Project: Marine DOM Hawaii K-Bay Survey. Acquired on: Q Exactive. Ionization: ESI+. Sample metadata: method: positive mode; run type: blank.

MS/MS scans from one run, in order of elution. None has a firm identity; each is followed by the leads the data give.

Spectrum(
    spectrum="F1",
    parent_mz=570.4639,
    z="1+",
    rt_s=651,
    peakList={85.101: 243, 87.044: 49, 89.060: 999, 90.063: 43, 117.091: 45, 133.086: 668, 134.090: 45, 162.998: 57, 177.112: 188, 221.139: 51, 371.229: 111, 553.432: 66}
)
Formula: undetermined. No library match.

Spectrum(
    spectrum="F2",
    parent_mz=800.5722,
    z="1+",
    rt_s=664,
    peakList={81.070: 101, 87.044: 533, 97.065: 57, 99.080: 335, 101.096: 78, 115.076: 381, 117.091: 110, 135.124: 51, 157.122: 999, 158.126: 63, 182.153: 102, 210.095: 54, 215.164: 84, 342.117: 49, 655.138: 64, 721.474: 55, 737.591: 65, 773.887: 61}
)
Best ion formula, uncertain: C40H82NO14+. Confidence 0.68.
Annotated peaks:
342.117: C15H20NO8+
215.164: C12H23O3+
182.153: C11H20NO+
157.122: C9H17O2+
117.091: C6H13O2+
115.076: C6H11O2+
101.096: C6H13O+
99.080: C6H11O+
97.065: C6H9O+
87.044: C4H7O2+
81.070: C6H9+

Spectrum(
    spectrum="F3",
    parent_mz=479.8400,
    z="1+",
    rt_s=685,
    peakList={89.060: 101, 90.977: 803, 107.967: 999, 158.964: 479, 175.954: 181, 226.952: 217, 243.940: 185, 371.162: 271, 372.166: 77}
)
Reads as inorganic or metal-containing ion. Confidence 0.80.

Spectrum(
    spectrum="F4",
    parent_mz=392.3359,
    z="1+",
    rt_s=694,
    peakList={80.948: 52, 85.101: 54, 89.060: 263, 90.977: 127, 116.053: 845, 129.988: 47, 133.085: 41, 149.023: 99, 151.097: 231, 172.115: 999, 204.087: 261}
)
Formula: undetermined. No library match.

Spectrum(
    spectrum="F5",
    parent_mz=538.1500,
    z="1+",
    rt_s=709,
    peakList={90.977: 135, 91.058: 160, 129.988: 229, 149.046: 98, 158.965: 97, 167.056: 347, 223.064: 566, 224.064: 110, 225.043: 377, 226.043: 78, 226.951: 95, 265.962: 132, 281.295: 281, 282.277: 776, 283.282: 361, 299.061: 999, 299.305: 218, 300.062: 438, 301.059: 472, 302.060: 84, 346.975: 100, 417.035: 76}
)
Reads as siloxane background ion. Confidence 0.95.

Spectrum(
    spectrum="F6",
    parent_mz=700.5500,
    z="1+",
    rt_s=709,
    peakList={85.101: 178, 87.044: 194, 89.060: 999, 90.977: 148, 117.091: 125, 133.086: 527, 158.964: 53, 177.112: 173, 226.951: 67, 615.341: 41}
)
Tentatively CCCCCCCCCCCCCCCCOCCOCCOCCOCCOCCOCCOCCOCCOCCOCCO or a related isomer (C36H74O11, [M+NH4]+). Class: Organooxygen compounds. Confidence 0.52.
Annotated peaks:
177.112: C8H17O4+
133.086: C6H13O3+
117.091: C6H13O2+
89.060: C4H9O2+
87.044: C4H7O2+
85.101: C6H13+
Ranked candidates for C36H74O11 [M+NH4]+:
CCCCCCCCCCCCCCCCOCCOCCOCCOCCOCCOCCOCCOCCOCCOCCO, p=52%
something else, p=48%

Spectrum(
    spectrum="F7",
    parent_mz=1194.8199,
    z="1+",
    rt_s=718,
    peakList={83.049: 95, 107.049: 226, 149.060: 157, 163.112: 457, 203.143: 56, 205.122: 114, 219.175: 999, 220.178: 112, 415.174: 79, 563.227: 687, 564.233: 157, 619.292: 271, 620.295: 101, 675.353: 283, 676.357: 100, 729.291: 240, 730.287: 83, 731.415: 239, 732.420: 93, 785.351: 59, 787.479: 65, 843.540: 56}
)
[M+NH4]+ of C73H108O12, probably Antioxidant 1010, CC(C)(C)c1cc(CCC(=O)OCC(COC(=O)CCc2cc(C(C)(C)C)c(O)c(C(C)(C)C)c2)(COC(=O)CCc2cc(C(C)(C)C)c(O)c(C(C)(C)C)c2)COC(=O)CCc2cc(C(C)(C)C)c(O)c(C(C)(C)C)c2)cc(C(C)(C)C)c1O. Confidence 0.84.
Annotated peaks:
843.540: C52H75O9+
787.479: C48H67O9+
785.351: C45H53O12+
731.415: C44H59O9+
730.287: C40H44NO12+
729.291: C41H45O12+
675.353: C40H51O9+
415.174: C23H27O7+
219.175: C15H23O+ (*Cc1cc(C(C)(C)C)c(O)c(C(C)(C)C)c1)
205.122: C13H17O2+
203.143: C14H19O+
163.112: C11H15O+
149.060: C9H9O2+
107.049: C7H7O+ hydroxybenzyl
83.049: C5H7O+
Ranked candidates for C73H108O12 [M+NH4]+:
Antioxidant 1010, CC(C)(C)c1cc(CCC(=O)OCC(COC(=O)CCc2cc(C(C)(C)C)c(O)c(C(C)(C)C)c2)(COC(=O)CCc2cc(C(C)(C)C)c(O)c(C(C)(C)C)c2)COC(=O)CCc2cc(C(C)(C)C)c(O)c(C(C)(C)C)c2)cc(C(C)(C)C)c1O, p=84%
something else, p=16%

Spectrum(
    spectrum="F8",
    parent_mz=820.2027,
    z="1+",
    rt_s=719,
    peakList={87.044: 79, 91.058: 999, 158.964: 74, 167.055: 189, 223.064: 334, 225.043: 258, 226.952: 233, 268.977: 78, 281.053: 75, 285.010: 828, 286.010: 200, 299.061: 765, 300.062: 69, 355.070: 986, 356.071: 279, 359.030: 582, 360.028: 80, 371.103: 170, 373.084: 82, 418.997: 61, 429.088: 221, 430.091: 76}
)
Reads as siloxane background ion. Confidence 0.95.

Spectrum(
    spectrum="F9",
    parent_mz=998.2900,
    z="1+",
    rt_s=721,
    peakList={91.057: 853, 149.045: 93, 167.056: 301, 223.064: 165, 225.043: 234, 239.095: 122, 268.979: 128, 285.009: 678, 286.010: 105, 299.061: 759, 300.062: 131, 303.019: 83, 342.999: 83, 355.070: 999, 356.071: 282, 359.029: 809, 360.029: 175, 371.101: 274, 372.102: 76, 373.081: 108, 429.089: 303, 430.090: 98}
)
Reads as siloxane background ion. Confidence 0.95.

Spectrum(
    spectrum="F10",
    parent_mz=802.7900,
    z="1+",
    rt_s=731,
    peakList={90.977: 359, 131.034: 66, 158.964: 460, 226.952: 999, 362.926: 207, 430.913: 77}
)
Likely salt cluster ion: C9H13O20Cl2Na11K+. Confidence 0.68.

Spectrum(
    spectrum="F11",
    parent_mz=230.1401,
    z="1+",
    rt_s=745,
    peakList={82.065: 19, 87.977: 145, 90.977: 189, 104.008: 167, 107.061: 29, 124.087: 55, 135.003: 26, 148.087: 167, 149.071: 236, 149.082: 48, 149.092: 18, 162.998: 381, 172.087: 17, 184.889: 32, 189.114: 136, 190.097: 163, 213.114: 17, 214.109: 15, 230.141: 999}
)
Best ion formula, uncertain: C12H16N5+.

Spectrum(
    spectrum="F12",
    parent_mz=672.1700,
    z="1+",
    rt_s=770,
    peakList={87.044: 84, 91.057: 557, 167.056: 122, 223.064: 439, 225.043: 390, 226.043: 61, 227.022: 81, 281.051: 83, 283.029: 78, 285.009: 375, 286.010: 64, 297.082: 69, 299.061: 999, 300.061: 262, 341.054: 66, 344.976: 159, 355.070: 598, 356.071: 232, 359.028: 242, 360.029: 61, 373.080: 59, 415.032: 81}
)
Reads as siloxane background ion. Confidence 0.95.

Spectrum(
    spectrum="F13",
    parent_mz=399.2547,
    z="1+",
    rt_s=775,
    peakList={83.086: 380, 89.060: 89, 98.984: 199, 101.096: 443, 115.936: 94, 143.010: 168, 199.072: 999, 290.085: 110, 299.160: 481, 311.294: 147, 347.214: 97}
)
Formula: undetermined. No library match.

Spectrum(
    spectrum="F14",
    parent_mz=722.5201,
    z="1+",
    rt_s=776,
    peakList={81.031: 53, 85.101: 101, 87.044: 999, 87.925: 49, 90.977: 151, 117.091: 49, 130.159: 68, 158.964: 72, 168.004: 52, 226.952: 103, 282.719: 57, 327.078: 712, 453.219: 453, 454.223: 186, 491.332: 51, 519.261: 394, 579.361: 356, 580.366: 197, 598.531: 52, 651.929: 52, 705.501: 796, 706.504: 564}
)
Formula: undetermined. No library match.

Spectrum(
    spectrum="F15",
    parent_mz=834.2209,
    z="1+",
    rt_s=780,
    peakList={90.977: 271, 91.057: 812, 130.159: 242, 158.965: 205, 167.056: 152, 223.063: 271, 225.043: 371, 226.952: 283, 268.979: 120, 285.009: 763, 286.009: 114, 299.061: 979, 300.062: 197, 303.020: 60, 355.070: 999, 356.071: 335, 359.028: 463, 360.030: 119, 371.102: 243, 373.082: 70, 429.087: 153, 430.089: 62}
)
Reads as siloxane background ion. Confidence 0.95.

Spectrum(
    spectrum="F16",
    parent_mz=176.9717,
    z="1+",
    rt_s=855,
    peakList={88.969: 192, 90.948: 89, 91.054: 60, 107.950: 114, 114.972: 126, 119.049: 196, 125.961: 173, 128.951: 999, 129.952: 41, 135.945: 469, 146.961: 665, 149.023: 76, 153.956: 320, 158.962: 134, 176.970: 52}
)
Reads as inorganic or metal-containing ion. Confidence 0.80.
